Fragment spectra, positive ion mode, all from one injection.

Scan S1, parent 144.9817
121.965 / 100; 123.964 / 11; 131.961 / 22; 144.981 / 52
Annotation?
Reads as inorganic or metal-containing ion. tR 7.0 min.

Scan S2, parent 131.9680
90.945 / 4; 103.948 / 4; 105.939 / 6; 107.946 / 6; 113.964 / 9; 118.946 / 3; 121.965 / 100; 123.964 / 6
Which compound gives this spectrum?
Reads as inorganic or metal-containing ion. tR 7.0 min.

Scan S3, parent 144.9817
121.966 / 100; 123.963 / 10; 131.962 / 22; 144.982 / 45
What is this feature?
Reads as inorganic or metal-containing ion. tR 7.0 min.

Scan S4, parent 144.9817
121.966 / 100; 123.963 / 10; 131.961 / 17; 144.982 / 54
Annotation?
Reads as inorganic or metal-containing ion. tR 7.0 min.

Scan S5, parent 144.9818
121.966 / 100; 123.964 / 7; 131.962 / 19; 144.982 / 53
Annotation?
Reads as inorganic or metal-containing ion. tR 7.0 min.

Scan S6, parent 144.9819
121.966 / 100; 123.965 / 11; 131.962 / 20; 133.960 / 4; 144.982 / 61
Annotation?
Reads as inorganic or metal-containing ion. tR 7.0 min.

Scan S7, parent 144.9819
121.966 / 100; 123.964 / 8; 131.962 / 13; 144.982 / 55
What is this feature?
Reads as inorganic or metal-containing ion. tR 7.1 min.

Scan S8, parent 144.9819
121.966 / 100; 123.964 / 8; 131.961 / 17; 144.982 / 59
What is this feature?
Reads as inorganic or metal-containing ion. tR 7.1 min.

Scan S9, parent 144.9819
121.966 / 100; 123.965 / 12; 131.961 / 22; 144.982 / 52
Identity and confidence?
Reads as inorganic or metal-containing ion. tR 7.1 min.

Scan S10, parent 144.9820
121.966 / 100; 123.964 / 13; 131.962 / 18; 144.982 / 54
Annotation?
Reads as inorganic or metal-containing ion. tR 7.1 min.

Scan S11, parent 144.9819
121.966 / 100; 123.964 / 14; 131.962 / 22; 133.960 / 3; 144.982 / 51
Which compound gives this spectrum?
Reads as inorganic or metal-containing ion. tR 7.2 min.

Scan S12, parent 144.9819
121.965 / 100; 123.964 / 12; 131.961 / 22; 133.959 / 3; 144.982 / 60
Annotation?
Reads as inorganic or metal-containing ion. tR 7.2 min.

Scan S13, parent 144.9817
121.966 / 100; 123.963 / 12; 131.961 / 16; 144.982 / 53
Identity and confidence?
Reads as inorganic or metal-containing ion. tR 7.2 min.

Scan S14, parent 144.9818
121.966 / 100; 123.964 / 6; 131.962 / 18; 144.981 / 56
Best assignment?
Reads as inorganic or metal-containing ion. tR 7.3 min.

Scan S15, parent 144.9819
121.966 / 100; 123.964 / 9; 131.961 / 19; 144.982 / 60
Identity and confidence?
Reads as inorganic or metal-containing ion. tR 7.3 min.

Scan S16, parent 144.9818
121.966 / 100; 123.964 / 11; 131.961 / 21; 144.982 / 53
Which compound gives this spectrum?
Reads as inorganic or metal-containing ion. tR 7.3 min.

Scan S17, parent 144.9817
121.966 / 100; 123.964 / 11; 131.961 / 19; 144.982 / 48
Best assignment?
Reads as inorganic or metal-containing ion. tR 7.3 min.

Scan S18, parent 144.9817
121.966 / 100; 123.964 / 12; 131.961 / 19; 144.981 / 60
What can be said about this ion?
Reads as inorganic or metal-containing ion. tR 7.3 min.

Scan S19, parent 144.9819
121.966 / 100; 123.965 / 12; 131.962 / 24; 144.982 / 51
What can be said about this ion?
Reads as inorganic or metal-containing ion. tR 7.3 min.

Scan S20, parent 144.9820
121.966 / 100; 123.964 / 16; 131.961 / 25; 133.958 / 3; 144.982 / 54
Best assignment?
Reads as inorganic or metal-containing ion. tR 7.4 min.

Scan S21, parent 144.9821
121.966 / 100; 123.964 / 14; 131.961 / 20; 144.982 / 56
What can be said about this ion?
Reads as inorganic or metal-containing ion. tR 7.4 min.

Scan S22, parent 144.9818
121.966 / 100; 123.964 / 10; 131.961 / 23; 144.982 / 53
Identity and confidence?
Reads as inorganic or metal-containing ion. tR 7.4 min.

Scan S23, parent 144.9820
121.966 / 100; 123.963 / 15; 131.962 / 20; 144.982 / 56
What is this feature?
Reads as inorganic or metal-containing ion. tR 7.4 min.

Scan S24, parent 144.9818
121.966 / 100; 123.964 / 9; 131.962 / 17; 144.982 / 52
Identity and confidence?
Reads as inorganic or metal-containing ion. tR 7.4 min.

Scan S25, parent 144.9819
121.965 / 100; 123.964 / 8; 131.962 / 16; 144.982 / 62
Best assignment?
Reads as inorganic or metal-containing ion. tR 7.4 min.

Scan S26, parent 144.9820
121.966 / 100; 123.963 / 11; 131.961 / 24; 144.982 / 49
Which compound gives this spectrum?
Reads as inorganic or metal-containing ion. tR 7.5 min.

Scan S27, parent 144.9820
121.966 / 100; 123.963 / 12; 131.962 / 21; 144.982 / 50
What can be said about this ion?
Reads as inorganic or metal-containing ion. tR 7.5 min.

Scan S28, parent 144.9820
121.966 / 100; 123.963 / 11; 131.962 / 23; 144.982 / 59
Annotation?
Reads as inorganic or metal-containing ion. tR 7.5 min.

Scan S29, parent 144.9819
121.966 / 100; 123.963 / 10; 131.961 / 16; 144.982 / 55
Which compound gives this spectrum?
Reads as inorganic or metal-containing ion. tR 7.5 min.

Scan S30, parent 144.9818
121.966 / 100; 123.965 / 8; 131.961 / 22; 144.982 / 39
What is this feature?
Reads as inorganic or metal-containing ion. tR 7.5 min.

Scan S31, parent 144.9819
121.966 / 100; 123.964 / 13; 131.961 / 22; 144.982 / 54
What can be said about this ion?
Reads as inorganic or metal-containing ion. tR 7.5 min.

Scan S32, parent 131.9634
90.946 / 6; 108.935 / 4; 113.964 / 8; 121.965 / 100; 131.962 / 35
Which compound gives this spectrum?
Reads as inorganic or metal-containing ion. This scan alone may not settle the call. tR 7.5 min.

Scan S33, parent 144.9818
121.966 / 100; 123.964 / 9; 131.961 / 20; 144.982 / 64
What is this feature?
Reads as inorganic or metal-containing ion. tR 7.5 min.

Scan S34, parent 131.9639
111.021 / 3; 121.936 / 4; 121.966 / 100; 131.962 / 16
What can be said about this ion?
Reads as inorganic or metal-containing ion. tR 7.5 min.

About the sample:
Organism: Citrus sinensis
Instrument: maXis 4G
Preparation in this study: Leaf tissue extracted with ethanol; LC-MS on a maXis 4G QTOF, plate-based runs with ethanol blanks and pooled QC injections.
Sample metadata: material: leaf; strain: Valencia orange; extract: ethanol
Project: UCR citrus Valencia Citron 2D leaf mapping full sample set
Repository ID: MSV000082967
